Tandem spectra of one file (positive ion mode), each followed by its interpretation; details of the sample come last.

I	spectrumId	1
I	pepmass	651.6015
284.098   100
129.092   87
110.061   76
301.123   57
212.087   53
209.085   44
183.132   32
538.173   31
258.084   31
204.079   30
By mass alone: 129.092 C7H13O2+, 110.061 C6H8NO+. tR 2.7 min.

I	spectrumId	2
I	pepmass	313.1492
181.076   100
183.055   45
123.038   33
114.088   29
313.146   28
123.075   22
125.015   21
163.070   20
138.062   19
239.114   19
No annotation. tR 2.8 min.

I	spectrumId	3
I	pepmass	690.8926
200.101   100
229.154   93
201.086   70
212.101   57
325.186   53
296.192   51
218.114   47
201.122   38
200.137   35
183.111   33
No annotation. tR 2.8 min.

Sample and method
Sample origin: Homo sapiens
Acquired on: maXis
Preparation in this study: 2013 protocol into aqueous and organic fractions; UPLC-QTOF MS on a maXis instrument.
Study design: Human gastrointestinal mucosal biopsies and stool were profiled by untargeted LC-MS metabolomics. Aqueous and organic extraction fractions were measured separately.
Method: organic extract, maXis
Material: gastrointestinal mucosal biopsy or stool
Data set: Human dataset
Keywords: Human, Gastrointestinal tract
